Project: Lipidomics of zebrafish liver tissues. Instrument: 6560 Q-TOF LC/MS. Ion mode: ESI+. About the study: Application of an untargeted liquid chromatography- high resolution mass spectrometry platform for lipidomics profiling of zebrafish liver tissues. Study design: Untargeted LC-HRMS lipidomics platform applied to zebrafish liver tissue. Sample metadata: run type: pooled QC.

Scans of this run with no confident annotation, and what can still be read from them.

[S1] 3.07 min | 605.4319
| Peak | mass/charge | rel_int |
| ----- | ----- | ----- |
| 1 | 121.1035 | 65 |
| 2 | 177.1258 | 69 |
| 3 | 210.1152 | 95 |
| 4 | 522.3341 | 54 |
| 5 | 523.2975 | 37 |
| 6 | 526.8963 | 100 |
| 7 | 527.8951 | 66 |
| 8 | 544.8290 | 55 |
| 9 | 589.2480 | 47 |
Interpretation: Tentative composition C30H62NaO10+. Another ion of the same compound would help confirm this.

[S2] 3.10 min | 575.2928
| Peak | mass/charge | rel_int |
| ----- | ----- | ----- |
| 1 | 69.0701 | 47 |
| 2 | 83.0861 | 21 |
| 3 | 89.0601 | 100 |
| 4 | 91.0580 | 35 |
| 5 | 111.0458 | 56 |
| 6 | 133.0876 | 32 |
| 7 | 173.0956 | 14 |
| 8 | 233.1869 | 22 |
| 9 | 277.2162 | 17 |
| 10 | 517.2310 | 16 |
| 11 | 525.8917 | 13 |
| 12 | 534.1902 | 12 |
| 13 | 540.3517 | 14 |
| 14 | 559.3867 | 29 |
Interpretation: Fragments with one fitting formula: 89.0601 C4H9O2+, 83.0861 C6H11+, 69.0701 C5H9+. Often a marker: 89.0601 (polyethylene glycol unit); isomers are possible.

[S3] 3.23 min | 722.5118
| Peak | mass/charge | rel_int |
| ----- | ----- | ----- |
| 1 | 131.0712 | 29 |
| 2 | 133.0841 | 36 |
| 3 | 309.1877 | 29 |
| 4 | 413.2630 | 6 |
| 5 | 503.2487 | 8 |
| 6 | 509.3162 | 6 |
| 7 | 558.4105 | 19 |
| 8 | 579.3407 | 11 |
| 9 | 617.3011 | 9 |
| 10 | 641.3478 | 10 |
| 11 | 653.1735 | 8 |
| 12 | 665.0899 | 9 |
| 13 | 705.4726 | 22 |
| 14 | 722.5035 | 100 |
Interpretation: Tentative composition C37H72NO12+. A better scan would help confirm this.

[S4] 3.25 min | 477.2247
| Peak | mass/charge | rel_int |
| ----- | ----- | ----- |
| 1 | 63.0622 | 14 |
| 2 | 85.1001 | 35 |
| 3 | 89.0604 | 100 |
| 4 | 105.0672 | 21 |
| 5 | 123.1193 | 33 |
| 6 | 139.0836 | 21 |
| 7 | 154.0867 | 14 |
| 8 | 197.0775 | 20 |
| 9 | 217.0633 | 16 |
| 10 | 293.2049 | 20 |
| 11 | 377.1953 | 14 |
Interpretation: Fragments with one fitting formula: 154.0867 C8H12NO2+, 89.0604 C4H9O2+, 85.1001 C6H13+. Often a marker: 89.0604 (polyethylene glycol unit); isomers are possible.

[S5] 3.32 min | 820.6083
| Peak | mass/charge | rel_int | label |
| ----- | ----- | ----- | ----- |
| 1 | 87.0439 | 14 | C4H7O2+ |
| 2 | 89.0599 | 100 | C4H9O2+ |
| 3 | 105.0689 | 17 | C8H9+ |
| 4 | 110.0659 | 11 |  |
| 5 | 131.0701 | 19 | C6H11O3+ |
| 6 | 133.0855 | 44 | C6H13O3+ |
| 7 | 283.2608 | 14 |  |
| 8 | 315.1722 | 19 | C23H23O+ |
| 9 | 353.2191 | 13 | C19H31NO5+• |
| 10 | 408.2452 | 11 |  |
| 11 | 502.2659 | 11 |  |
| 12 | 803.4673 | 23 |  |
| 13 | 803.5743 | 21 | C40H83O15+ |
| 14 | 820.5972 | 57 | C40H86NO15+ (precursor) |
Interpretation: Tentative composition C40H86NO15+. A better scan would help confirm this. (p = 0.50).
Candidates for C40H82O15 [M+NH4]+, with the chance of each: 18% CCCCCCCCCCCCOCCOCCOCCOCCOCCOCCOCCOCCOCCOCCOCCOCCOCCOCCO | 82% none of these

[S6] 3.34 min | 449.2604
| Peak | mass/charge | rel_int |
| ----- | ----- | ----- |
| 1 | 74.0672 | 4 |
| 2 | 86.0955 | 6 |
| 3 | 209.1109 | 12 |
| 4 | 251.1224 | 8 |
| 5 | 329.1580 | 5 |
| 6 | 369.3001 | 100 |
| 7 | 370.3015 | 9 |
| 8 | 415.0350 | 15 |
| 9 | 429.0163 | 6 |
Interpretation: Mass differences fit SO3 to 369.3001. Fragments with one fitting formula: 86.0955 C5H12N+.

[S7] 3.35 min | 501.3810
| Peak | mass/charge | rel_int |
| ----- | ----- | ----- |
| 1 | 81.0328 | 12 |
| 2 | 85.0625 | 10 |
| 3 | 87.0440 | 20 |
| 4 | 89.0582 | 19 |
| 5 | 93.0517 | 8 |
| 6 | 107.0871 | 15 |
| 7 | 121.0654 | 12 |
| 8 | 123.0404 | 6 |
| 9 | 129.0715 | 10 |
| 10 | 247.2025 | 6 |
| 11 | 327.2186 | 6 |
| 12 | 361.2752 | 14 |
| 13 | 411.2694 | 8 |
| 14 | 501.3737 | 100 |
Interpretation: Tentative composition C26H54NaO7+. Another ion of the same compound would help confirm this.

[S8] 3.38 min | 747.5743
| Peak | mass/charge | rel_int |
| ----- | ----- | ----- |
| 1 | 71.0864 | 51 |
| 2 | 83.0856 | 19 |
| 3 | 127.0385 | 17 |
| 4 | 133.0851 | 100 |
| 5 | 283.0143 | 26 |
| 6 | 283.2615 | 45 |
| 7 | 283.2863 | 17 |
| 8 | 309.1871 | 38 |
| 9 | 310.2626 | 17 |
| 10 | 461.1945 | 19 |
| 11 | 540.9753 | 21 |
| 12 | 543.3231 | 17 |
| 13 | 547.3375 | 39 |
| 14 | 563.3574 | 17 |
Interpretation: Fragments with one fitting formula: 83.0856 C6H11+, 71.0864 C5H11+.

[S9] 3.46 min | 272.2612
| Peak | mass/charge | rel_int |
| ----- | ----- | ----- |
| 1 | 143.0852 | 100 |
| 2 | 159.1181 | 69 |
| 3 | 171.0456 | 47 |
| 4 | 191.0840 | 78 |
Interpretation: Tentative composition C16H34NO2+.

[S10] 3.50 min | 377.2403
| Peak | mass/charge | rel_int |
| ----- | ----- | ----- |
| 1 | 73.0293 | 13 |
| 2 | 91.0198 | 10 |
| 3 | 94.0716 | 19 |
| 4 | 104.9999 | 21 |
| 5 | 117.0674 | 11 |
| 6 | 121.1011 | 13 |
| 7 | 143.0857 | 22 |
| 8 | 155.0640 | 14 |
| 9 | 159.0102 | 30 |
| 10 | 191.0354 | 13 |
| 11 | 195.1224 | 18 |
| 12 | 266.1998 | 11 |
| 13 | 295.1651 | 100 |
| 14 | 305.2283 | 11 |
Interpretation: Fragments with one fitting formula: 143.0857 C11H11+, 121.1011 C9H13+, 73.0293 C3H5O2+.

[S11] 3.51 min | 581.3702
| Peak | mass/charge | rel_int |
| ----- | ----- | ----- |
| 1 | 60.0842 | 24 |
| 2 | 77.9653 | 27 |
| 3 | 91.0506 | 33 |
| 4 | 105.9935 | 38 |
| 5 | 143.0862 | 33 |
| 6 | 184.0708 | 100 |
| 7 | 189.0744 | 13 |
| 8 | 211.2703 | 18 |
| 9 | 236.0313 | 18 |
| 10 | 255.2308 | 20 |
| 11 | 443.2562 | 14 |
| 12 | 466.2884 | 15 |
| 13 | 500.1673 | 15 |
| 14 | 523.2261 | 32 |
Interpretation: Fragments with one fitting formula: 143.0862 C11H11+.

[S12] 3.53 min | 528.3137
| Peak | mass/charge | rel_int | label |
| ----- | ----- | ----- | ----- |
| 1 | 71.0856 | 49 | C5H11+ |
| 2 | 79.0518 | 16 |  |
| 3 | 81.0688 | 14 | C6H9+ |
| 4 | 89.0597 | 62 |  |
| 5 | 91.0543 | 31 | C7H7+ |
| 6 | 95.0843 | 46 | C7H11+ |
| 7 | 104.1084 | 15 |  |
| 8 | 131.0709 | 37 | C6H11O3+ |
| 9 | 133.0841 | 34 |  |
| 10 | 157.1009 | 14 | C12H13+ |
| 11 | 177.1097 | 48 |  |
| 12 | 184.0730 | 42 | C5H15NO4P+ |
| 13 | 371.2246 | 30 |  |
| 14 | 387.2894 | 100 | C25H39O3+ |
Interpretation: Tentative composition C27H47NO7P+. (p = 0.69)

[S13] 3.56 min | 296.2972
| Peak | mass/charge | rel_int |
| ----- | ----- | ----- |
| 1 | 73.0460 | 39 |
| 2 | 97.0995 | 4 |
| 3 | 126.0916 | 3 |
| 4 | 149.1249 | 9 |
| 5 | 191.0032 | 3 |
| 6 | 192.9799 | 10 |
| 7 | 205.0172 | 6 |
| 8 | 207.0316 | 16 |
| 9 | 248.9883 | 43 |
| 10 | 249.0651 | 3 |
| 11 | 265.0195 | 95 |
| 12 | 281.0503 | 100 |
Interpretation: Reads as siloxane background ion. (p = 0.95)

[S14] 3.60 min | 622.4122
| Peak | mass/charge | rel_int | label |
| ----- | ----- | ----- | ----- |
| 1 | 89.0590 | 16 |  |
| 2 | 103.0370 | 19 |  |
| 3 | 123.1159 | 18 | C9H15+ |
| 4 | 184.0720 | 100 | C5H15NO4P+ |
| 5 | 185.0761 | 7 |  |
| 6 | 283.0205 | 7 | C8H12O9P+ |
| 7 | 437.2102 | 14 |  |
| 8 | 459.2457 | 6 |  |
| 9 | 564.2968 | 7 |  |
| 10 | 569.4265 | 14 |  |
| 11 | 605.2696 | 8 |  |
Interpretation: A weak lead: PC 23:1;O, C31H60NO9P, [M+H]+. (p = 0.69)

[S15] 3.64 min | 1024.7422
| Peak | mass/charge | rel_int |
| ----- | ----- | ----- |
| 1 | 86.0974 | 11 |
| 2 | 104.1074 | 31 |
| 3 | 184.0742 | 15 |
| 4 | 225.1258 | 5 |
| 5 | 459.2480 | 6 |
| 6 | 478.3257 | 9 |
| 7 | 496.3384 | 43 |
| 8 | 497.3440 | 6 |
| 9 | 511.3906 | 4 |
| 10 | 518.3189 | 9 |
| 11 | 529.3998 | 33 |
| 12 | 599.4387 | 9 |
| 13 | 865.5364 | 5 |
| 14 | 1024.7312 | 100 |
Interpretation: Fragments with one fitting formula: 104.1074 C5H14NO+, 86.0974 C5H12N+. Often a marker: 104.1074 (choline); isomers are possible.

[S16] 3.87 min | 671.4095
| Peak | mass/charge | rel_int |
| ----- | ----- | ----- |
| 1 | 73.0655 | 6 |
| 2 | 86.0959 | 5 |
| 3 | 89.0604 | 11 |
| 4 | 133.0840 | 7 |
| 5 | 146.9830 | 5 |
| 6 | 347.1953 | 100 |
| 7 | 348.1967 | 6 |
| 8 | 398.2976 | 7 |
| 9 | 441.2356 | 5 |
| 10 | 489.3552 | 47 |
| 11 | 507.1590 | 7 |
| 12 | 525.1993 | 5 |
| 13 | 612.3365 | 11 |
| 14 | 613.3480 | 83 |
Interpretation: Fragments with one fitting formula: 89.0604 C4H9O2+, 73.0655 C4H9O+.

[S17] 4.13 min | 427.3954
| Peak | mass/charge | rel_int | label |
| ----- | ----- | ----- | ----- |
| 1 | 125.0210 | 8 |  |
| 2 | 152.1516 | 11 |  |
| 3 | 298.2141 | 10 |  |
| 4 | 324.3267 | 100 | C21H42NO+ |
| 5 | 325.3238 | 15 |  |
| 6 | 343.1340 | 6 |  |
| 7 | 367.2044 | 5 |  |
| 8 | 368.1933 | 9 |  |
Interpretation: Tentatively carboxymethyl-dimethyl-[3-(octadecanoylamino)propyl]azanium, CCCCCCCCCCCCCCCCCC(=O)NCCC[N+](C)(C)CC(=O)[O-] or a related isomer (C25H50N2O3, [M+H]+). A better scan would help confirm this. (p = 0.63).
Candidates for C25H50N2O3 [M+H]+, with the chance of each: 63% carboxymethyl-dimethyl-[3-(octadecanoylamino)propyl]azanium, CCCCCCCCCCCCCCCCCC(=O)NCCC[N+](C)(C)CC(=O)[O-] | 5% CC(C)CCCCCCCCCCCCCCC(=O)NCCC[N+](C)(C)CC(=O)[O-] | 32% none of these

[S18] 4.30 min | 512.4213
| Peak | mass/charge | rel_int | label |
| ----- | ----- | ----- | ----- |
| 1 | 104.9926 | 36 |  |
| 2 | 133.0868 | 40 | C6H13O3+ |
| 3 | 177.1120 | 11 | C8H17O4+ |
| 4 | 283.1797 | 46 |  |
| 5 | 327.1994 | 100 | C14H31O8+ |
| 6 | 328.2010 | 9 |  |
| 7 | 452.2099 | 12 |  |
| 8 | 452.2400 | 41 |  |
Interpretation: Likely formula C26H54O8 ([M+NH4]+, ion C26H58NO8+). (p = 0.74).
Candidates for C26H54O8 [M+NH4]+, with the chance of each: 43% Dodecylheptaglycol, CCCCCCCCCCCCOCCOCCOCCOCCOCCOCCOCCO | 57% none of these

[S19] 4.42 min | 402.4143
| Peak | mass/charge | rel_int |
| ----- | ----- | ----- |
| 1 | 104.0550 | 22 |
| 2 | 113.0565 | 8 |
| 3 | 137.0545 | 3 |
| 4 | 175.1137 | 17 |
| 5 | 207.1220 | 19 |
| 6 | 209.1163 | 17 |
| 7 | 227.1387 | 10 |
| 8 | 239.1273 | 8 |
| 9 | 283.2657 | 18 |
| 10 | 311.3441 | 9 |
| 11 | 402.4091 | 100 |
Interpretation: Tentative composition C28H52N+. A better scan would help confirm this.

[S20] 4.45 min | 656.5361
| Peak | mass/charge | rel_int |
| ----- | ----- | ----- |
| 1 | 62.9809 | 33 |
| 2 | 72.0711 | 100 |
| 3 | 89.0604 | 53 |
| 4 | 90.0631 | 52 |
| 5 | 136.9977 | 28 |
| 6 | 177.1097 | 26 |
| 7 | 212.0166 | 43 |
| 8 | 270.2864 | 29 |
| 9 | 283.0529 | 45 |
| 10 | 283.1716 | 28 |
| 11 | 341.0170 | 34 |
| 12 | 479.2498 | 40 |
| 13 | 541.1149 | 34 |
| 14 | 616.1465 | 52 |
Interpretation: Tentative composition C34H74NO10+. This spectrum alone may not be enough to confirm it. Much of the strong signal is not assigned to this ion.

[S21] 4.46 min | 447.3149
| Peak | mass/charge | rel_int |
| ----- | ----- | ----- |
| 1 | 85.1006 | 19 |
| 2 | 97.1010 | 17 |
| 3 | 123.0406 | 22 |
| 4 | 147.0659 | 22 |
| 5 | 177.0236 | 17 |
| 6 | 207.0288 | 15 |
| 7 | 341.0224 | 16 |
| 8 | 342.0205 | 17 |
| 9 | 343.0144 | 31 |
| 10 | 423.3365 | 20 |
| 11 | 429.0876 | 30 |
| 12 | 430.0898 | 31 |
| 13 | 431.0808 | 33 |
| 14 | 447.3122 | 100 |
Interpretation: Fragments with one fitting formula: 97.1010 C7H13+, 85.1006 C6H13+.

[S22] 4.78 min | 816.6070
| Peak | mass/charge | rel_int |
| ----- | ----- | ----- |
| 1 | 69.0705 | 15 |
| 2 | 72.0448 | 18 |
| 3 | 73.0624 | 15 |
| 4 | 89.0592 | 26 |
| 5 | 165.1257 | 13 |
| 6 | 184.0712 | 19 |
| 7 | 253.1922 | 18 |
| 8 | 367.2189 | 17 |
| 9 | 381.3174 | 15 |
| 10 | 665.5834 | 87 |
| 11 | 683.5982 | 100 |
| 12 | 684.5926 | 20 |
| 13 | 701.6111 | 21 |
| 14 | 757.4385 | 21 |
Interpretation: Fragments with one fitting formula: 89.0592 C4H9O2+, 72.0448 C3H6NO+, 69.0705 C5H9+. Often a marker: 89.0592 (polyethylene glycol unit); isomers are possible.

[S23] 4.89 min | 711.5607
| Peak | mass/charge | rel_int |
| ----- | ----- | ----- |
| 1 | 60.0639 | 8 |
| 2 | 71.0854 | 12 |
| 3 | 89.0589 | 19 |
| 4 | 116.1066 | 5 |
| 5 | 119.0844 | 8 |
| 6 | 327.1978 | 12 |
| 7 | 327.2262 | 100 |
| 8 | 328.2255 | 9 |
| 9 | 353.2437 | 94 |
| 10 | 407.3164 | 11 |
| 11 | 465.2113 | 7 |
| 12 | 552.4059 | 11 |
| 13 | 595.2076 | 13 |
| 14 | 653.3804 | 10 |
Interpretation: Fragments with one fitting formula: 89.0589 C4H9O2+, 71.0854 C5H11+. Often a marker: 89.0589 (polyethylene glycol unit); isomers are possible.

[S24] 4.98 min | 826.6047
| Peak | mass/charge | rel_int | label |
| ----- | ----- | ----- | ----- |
| 1 | 140.0736 | 5 |  |
| 2 | 184.0729 | 100 | C5H15NO4P+ |
| 3 | 185.0798 | 3 |  |
| 4 | 225.0223 | 6 |  |
| 5 | 313.2744 | 10 | C19H37O3+ |
| 6 | 442.3407 | 4 |  |
| 7 | 517.2609 | 6 |  |
| 8 | 826.6008 | 17 | C46H85NO9P+ (precursor) |
Interpretation: Likely formula C46H84NO9P ([M+H]+, ion C46H85NO9P+). (p = 0.71)

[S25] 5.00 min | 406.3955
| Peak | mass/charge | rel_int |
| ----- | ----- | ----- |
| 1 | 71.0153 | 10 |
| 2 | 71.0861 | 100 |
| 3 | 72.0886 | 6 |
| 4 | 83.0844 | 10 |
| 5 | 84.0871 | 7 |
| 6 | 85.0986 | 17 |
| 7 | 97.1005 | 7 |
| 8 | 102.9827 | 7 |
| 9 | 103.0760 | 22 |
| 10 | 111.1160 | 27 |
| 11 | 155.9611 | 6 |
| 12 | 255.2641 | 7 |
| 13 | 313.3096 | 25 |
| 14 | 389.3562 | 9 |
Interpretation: Fragments with one fitting formula: 111.1160 C8H15+, 103.0760 C5H11O2+, 97.1005 C7H13+, 83.0844 C6H11+, 71.0861 C5H11+.

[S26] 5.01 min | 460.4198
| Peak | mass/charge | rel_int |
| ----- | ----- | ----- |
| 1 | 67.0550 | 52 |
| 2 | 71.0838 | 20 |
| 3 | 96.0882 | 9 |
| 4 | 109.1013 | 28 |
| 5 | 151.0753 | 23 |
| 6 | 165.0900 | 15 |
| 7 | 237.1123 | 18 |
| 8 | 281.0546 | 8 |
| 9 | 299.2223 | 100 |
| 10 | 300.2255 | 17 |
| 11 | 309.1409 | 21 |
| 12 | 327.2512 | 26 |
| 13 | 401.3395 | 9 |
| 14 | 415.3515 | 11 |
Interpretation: Tentative composition C30H54NO2+. A better scan would help confirm this. Much of the strong signal is not assigned to this ion.

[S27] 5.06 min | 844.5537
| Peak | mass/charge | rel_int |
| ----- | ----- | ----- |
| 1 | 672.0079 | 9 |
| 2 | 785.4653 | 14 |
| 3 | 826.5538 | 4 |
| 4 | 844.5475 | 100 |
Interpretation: Tentative composition C46H80NNaO9P+. Another ion of the same compound would help confirm this.

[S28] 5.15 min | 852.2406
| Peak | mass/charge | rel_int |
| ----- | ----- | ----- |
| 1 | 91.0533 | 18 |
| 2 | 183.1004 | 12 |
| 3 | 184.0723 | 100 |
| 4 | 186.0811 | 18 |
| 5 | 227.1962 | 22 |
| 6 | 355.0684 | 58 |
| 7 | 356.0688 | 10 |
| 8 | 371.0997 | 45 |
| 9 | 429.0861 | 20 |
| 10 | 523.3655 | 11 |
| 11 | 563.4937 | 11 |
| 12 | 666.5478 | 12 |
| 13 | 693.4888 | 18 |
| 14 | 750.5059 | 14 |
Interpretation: Reads as siloxane background ion. A better scan would help confirm this. (p = 0.93)

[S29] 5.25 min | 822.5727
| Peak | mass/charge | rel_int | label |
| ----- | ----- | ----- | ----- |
| 1 | 60.0816 | 5 | C3H10N+ |
| 2 | 86.0950 | 5 |  |
| 3 | 155.0862 | 9 | C12H11+ |
| 4 | 183.1036 | 5 |  |
| 5 | 184.0721 | 100 | C5H15NO4P+ |
| 6 | 185.0806 | 4 | C9H13O4+ |
| 7 | 281.1728 | 6 | C16H25O4+ |
| 8 | 337.1369 | 3 |  |
| 9 | 525.4337 | 3 |  |
| 10 | 608.9734 | 4 |  |
| 11 | 763.4264 | 3 |  |
| 12 | 763.4838 | 7 |  |
| 13 | 804.5501 | 17 | C46H79NO8P+ |
| 14 | 805.5499 | 7 |  |
Interpretation: Probably PC 38:6;O, C46H80NO9P, as [M+H]+. (p = 0.85)
